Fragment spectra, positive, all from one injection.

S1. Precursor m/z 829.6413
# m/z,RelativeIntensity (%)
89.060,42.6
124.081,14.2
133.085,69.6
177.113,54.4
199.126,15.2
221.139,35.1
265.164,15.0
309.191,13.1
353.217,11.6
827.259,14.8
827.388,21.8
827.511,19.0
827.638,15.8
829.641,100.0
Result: Low-mass fragments fit 89.060 C4H9O2+. Often a marker: 89.060 (polyethylene glycol unit); isomers are possible. Eluted at 0.3 min.

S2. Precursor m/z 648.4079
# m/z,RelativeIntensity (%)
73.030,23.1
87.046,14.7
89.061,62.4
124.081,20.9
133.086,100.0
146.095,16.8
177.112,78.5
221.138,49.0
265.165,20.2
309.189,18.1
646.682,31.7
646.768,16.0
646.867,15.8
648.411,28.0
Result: Low-mass fragments fit 89.061 C4H9O2+. Often a marker: 89.061 (polyethylene glycol unit); isomers are possible. Eluted at 0.3 min.

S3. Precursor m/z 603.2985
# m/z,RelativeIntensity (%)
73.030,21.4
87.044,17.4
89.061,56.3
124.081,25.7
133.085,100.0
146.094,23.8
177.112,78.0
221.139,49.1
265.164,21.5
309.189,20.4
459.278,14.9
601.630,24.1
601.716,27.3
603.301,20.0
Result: Low-mass fragments fit 87.044 C4H7O2+. Eluted at 0.2 min.

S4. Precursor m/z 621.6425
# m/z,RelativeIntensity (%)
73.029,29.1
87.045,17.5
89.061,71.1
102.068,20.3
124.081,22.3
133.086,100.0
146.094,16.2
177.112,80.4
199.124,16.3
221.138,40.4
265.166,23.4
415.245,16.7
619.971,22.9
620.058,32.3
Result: Low-mass fragments fit 89.061 C4H9O2+, 87.045 C4H7O2+, 73.029 C3H5O2+. Often a marker: 89.061 (polyethylene glycol unit); isomers are possible. Eluted at 0.3 min.

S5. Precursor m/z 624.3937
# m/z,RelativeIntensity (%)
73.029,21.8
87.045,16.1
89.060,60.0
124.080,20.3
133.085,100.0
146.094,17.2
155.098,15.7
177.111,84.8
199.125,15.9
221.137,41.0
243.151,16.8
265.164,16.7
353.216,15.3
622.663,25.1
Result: Low-mass fragments fit 89.060 C4H9O2+, 87.045 C4H7O2+, 73.029 C3H5O2+. Often a marker: 89.060 (polyethylene glycol unit); isomers are possible. Eluted at 0.3 min.

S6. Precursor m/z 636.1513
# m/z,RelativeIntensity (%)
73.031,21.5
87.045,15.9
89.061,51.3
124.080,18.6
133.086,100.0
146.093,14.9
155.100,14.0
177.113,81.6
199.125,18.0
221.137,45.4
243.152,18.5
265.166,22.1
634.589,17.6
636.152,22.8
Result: Low-mass fragments fit 89.061 C4H9O2+, 87.045 C4H7O2+. Often a marker: 89.061 (polyethylene glycol unit); isomers are possible. Eluted at 0.3 min.

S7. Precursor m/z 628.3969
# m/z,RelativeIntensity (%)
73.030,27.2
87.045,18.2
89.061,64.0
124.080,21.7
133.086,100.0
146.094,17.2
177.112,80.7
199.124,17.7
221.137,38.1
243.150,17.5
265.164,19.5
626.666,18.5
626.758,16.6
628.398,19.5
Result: Tentative composition C29H54N7O8+. This spectrum alone may not be enough to confirm it. Eluted at 0.3 min.
Peak formulas, by exact mass: m/z 628.398 C29H54N7O8+ precursor; m/z 243.150 C15H19N2O+; m/z 199.124 C13H15N2+; m/z 87.045 C4H7O2+; m/z 73.030 C3H5O2+

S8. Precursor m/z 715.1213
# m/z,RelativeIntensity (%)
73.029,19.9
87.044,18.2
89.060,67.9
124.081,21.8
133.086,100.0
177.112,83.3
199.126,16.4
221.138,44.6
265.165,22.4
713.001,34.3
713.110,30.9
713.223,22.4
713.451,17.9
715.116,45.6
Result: Low-mass fragments fit 89.060 C4H9O2+, 87.044 C4H7O2+, 73.029 C3H5O2+. Often a marker: 89.060 (polyethylene glycol unit); isomers are possible. Eluted at 0.3 min.

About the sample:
Organism: Rattus norvegicus
Study design: Rats selectively bred for low (LCR) or high (HCR) running capacity were sampled at rest or after 10 minutes of exercise. Mitochondria isolated from gastrocnemius muscle were profiled by lipidomics-style LC-MS. The design compares exercise versus rest and the two lines.
Method: positive mode
Treatment: 10 minutes exercise
Material: isolated skeletal muscle mitochondria (gastrocnemius)
Strain: low capacity runner (LCR)
Title: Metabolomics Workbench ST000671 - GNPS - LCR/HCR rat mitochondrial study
